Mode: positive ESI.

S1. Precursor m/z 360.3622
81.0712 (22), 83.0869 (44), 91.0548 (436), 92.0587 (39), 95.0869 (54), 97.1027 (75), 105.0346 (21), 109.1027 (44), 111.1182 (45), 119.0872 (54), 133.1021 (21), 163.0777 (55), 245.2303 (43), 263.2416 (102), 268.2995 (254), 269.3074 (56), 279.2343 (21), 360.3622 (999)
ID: Tentatively Cetalkonium, CCCCCCCCCCCCCCCC[N+](C)(C)Cc1ccccc1 or a related isomer (C25H46N, [M]+). Elutes at 306 s.

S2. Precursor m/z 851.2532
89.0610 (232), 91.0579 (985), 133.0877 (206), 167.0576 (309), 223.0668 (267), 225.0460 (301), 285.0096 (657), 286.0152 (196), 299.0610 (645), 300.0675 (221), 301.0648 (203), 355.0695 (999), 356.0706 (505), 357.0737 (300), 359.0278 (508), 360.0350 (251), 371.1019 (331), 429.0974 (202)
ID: Likely siloxane background ion. Elutes at 411 s.

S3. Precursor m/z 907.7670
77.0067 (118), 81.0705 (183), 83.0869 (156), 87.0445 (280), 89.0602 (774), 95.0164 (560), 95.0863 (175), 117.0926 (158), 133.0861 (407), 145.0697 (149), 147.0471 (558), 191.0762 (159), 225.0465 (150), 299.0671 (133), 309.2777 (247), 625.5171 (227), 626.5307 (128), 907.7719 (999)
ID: C57H104NaO6+; most likely C57H104O6 as [M+Na]+. No structure assigned. Class: Glycerolipids. Elutes at 357 s.
Peak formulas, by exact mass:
907.7719 = precursor
626.5307 = C41H70O4+•
625.5171 = C39H70NaO4+
309.2777 = C18H38NaO2+
95.0863 = C7H11+
87.0445 = C4H7O2+
81.0705 = C6H9+

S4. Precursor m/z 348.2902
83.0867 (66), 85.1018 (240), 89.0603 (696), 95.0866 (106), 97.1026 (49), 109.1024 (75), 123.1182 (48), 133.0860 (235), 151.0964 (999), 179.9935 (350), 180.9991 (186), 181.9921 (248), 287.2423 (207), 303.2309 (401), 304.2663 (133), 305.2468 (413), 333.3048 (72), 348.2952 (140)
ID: Fragments with one fitting formula: 89.0603 C4H9O2+, 85.1018 C6H13+. Elutes at 337 s.

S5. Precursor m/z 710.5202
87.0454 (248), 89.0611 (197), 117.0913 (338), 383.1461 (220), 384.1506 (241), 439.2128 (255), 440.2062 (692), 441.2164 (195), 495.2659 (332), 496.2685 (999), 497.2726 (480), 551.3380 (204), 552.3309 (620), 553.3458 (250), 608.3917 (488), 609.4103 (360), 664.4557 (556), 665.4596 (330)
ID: Candidate ion formulas, none certain: C40H72NO9+ (score 0.32, explains 44%). Fragments with one fitting formula: 117.0913 C6H13O2+. Elutes at 367 s.

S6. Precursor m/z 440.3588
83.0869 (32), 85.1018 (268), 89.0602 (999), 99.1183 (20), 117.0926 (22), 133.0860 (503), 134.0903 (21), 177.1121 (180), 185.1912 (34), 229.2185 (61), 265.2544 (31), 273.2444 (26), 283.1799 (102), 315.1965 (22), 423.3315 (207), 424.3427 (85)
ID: Tentatively CCCCCCCCCCOCCOCCOCCOCCOCCOCCO or a related isomer (C22H46O7, [M+NH4]+). Class: Organooxygen compounds. Elutes at 315 s.
Structure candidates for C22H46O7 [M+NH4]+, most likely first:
CCCCCCCCCCOCCOCCOCCOCCOCCOCCO, p=0.40
CC(C)CCCCCCCOCCOCCOCCOCCOCCOCCO, p=0.06
not listed, p=0.54
Peak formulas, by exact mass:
423.3315 = C22H47O7+ (NH3 lost)
177.1121 = C8H17O4+
133.0860 = C6H13O3+
89.0602 = C4H9O2+
85.1018 = C6H13+

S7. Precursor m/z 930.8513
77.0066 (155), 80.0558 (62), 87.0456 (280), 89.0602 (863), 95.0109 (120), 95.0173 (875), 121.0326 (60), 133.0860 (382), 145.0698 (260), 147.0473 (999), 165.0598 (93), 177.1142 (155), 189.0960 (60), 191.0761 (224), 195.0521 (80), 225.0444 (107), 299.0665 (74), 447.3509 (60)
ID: Best ion formula, uncertain: C59H112NO6+. Much of the strong signal is not assigned to this ion. Elutes at 354 s.

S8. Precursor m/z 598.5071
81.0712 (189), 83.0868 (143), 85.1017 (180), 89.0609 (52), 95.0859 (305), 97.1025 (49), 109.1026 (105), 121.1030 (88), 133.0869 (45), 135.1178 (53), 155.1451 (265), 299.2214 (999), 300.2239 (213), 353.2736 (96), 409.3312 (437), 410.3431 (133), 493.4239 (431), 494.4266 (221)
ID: Fragments with one fitting formula: 135.1178 C10H15+, 95.0859 C7H11+, 85.1017 C6H13+. Elutes at 379 s.

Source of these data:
Listed for the study as a whole: Homo sapiens, environmental samples
Mass spectrometer: Orbitrap (Q-Exactive)
Study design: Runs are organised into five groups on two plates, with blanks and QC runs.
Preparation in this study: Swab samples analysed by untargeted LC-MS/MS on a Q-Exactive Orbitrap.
Material: swab
